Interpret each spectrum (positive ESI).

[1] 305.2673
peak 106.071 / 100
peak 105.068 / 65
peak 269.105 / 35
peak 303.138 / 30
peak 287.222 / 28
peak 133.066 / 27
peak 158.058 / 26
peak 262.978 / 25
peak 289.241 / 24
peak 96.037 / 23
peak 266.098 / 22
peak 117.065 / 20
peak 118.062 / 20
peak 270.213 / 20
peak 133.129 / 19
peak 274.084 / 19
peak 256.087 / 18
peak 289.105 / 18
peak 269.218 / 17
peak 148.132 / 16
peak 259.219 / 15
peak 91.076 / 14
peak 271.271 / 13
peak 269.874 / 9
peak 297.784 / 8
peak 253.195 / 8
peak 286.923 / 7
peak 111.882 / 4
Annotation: Small ions: 91.076 C4H11O2+. It comes off at 23.9 min.

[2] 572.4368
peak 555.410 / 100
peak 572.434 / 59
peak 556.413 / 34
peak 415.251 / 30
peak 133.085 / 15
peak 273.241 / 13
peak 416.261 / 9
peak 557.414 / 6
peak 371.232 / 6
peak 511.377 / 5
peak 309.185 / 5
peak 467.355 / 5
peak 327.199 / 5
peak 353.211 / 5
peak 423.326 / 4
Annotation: Ion C28H62NO10+, likely [M+NH4]+ of C28H58O10; structure open. It comes off at 23.4 min.
Fragment ions: 572.434 C28H62NO10+ (precursor); 555.410 C28H59O10+; 511.377 C26H55O9+; 467.355 C24H51O8+; 423.326 C22H47O7+; 415.251 C18H39O10+; 327.199 C14H31O8+; 273.241 C16H33O3+; 133.085 C6H13O3+
Candidates for C28H58O10 [M+NH4]+, with the chance of each: 49% CCCCCCCCCCOCCOCCOCCOCCOCCOCCOCCOCCOCCO; 4% CC(C)CCCCCCCOCCOCCOCCOCCOCCOCCOCCOCCOCCO; 47% other

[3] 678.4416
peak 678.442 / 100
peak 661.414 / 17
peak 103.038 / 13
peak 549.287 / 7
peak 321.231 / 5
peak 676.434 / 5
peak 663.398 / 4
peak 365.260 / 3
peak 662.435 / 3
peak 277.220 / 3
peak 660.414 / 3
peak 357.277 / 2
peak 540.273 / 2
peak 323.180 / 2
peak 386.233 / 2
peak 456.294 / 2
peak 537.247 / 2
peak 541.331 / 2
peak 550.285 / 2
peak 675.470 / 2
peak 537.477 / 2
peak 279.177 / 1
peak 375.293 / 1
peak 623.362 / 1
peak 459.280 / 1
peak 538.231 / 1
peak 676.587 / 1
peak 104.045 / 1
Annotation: Mass differences fit NH3 to 661.414. Small ions: 103.038 C4H7O3+. It comes off at 23.6 min.

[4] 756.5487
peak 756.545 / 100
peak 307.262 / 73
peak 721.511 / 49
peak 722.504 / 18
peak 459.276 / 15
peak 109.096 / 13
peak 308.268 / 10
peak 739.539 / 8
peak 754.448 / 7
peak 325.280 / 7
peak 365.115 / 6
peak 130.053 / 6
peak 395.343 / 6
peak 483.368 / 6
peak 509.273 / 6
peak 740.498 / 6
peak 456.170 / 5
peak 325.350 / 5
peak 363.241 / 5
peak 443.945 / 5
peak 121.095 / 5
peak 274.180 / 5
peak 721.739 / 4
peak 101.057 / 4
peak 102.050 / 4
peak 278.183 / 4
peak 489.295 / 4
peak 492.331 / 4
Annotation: Mass differences fit H2O + NH3 to 721.511. Small ions: 121.095 C4H13N2O2+. It comes off at 23.7 min.

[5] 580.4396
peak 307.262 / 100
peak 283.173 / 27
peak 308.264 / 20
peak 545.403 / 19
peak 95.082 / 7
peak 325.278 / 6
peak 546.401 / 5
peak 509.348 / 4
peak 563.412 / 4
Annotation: Ion C30H62NO9+, likely [M+NH4]+ of C30H58O9; structure open. It comes off at 24.0 min.
Fragment ions: 563.412 C30H59O9+; 546.401 C29H56NO8+; 545.403 C30H57O8+; 307.262 C20H35O2+; 283.173 C12H27O7+
Candidates for C30H58O9 [M+NH4]+, with the chance of each: 14% CCCCCCC(O)CC=CCCCCCCCC(=O)OCCOCCOCCOCCOCCOCCO (in silico); 86% other

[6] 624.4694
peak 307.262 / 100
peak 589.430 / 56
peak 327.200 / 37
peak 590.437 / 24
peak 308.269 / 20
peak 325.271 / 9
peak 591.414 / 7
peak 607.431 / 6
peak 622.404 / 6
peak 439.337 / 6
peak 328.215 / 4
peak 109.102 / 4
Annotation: Best ion formula, uncertain: C32H66NO10+. It comes off at 23.9 min.
Fragment ions: 589.430 C32H61O9+; 327.200 C14H31O8+; 325.271 C20H37O3+; 307.262 C20H35O2+; 109.102 C8H13+
Candidates for C32H62O10 [M+NH4]+, with the chance of each: 13% CCCCCCC(O)CC=CCCCCCCCC(=O)OCCOCCOCCOCCOCCOCCOCCO (in silico); 87% other

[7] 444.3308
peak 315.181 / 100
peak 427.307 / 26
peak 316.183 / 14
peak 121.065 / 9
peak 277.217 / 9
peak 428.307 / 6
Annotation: Likely CC(C)(C)CC(C)(C)c1ccc(OCCOCCOCCOCCOCCO)cc1 (C24H42O6, [M+NH4]+). It comes off at 24.0 min.
Fragment ions: 427.307 C24H43O6+; 315.181 C16H27O6+ (piece *c1ccc(OCCOCCOCCOCCOCCO)cc1); 121.065 C8H9O+
Candidates for C24H42O6 [M+NH4]+, with the chance of each: 74% CC(C)(C)CC(C)(C)c1ccc(OCCOCCOCCOCCOCCO)cc1; 26% other

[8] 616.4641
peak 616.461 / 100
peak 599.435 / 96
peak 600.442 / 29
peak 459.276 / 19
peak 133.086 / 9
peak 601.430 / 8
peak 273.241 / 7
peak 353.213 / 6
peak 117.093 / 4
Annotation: Tentatively CCCCCCCCCCOCCOCCOCCOCCOCCOCCOCCOCCOCCOCCO or a related isomer (C30H62O11, [M+NH4]+). Likely class: Organooxygen compounds. It comes off at 23.3 min.
Fragment ions: 616.461 C30H66NO11+ (precursor); 599.435 C30H63O11+; 459.276 C20H43O11+; 273.241 C16H33O3+; 133.086 C6H13O3+
Candidates for C30H62O11 [M+NH4]+, with the chance of each: 51% CCCCCCCCCCOCCOCCOCCOCCOCCOCCOCCOCCOCCOCCO; 49% other

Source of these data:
Organism or sample type: Bacillus tequilensis
Acquired on: micrOTOF-Q II
Preparation in this study: Cultivation in A1 liquid medium, ethyl acetate extraction, LC-MS on micrOTOF-Q II.
This injection: method: micrOTOF-Q II; strain: BRB-191; material: bacterial culture extract; medium: A1 liquid medium; extract: ethyl acetate
Data set: Marine Bacteria from Sao / Brazil
